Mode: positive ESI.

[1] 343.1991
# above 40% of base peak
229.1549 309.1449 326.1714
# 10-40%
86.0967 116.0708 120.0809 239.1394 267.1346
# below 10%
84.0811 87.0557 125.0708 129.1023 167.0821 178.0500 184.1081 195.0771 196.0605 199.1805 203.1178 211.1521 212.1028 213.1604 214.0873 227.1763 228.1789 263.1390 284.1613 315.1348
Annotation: Best ion formula, uncertain: C15H27N4O5+. A better scan would help confirm this. It comes off at 127 s.
Peak assignments: 84.0811: C5H10N+; 86.0967: C5H12N+; 116.0708: C5H10NO2+; 120.0809: C8H10N+; 125.0708: C6H9N2O+; 129.1023: C6H13N2O+; 167.0821: C8H11N2O2+; 178.0500: C9H8NO3+; 184.1081: C8H14N3O2+; 195.0771: C9H11N2O3+; 196.0605: C9H10NO4+; 199.1805: C11H23N2O+; 203.1178: C12H15N2O+; 212.1028: C9H14N3O3+; 213.1604: C11H21N2O2+; 214.0873: C13H12NO2+; 227.1763: C12H23N2O2+; 229.1549: C11H21N2O3+; 239.1394: C12H19N2O3+; 263.1390: C14H19N2O3+; 267.1346: C13H19N2O4+; 284.1613: C13H22N3O4+; 326.1714: C15H24N3O5+

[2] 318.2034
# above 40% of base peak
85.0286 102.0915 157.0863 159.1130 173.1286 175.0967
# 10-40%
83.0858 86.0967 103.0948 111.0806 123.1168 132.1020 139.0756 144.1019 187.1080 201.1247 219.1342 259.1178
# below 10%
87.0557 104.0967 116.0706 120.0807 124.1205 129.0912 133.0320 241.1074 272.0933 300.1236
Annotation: Ion C14H28N3O5+, likely [M+H]+ of C14H27N3O5; structure open. A better scan would help confirm this. It comes off at 126 s.
Peak assignments: 83.0858: C6H11+; 85.0286: C4H5O2+; 86.0967: C5H12N+; 87.0557: C3H7N2O+; 102.0915: C5H12NO+; 111.0806: C7H11O+; 116.0706: C5H10NO2+; 120.0807: C8H10N+; 123.1168: C9H15+; 129.0912: C7H13O2+; 132.1020: C6H14NO2+; 139.0756: C8H11O2+; 144.1019: C7H14NO2+; 157.0863: C8H13O3+; 159.1130: C7H15N2O2+; 173.1286: C8H17N2O2+; 175.0967: C8H15O4+; 187.1080: C8H15N2O3+; 201.1247: C9H17N2O3+; 219.1342: C9H19N2O4+
Possible structures for C14H27N3O5 [M+H]+ (probability): Ser-Val-Ile, CCC(C)C(NC(=O)C(NC(=O)C(N)CO)C(C)C)C(=O)O, p=0.10; Ser-Val-Leu, CC(C)CC(NC(=O)C(NC(=O)C(N)CO)C(C)C)C(=O)O, p=0.04; Ser-Leu-Val, CC(C)CC(NC(=O)C(N)CO)C(=O)NC(C(=O)O)C(C)C, p=0.03; something else, p=0.83

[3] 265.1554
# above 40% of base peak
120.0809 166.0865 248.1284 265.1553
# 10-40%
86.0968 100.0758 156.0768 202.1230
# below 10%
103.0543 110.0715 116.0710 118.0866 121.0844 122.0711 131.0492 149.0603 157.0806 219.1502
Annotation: Tentatively 2-(5-aminopentanoylamino)-3-phenylpropanoic acid, NCCCCC(=O)NC(Cc1ccccc1)C(=O)O (C14H20N2O3, [M+H]+). It comes off at 126 s.
Peak assignments: 86.0968: C5H12N+; 100.0758: C5H10NO+; 103.0543: C8H7+; 120.0809: C8H10N+; 131.0492: C9H7O+; 166.0865: C9H12NO2+; 202.1230: C13H16NO+; 248.1284: C14H18NO3+; 265.1553: C14H21N2O3+ precursor
Possible structures for C14H20N2O3 [M+H]+ (probability): 2-(5-aminopentanoylamino)-3-phenylpropanoic acid, NCCCCC(=O)NC(Cc1ccccc1)C(=O)O, p=0.59; something else, p=0.41

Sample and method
Organism: Mus musculus
Acquired on: Q Exactive
Material: feces
Dataset: IHCair BSH mouse fecal QE
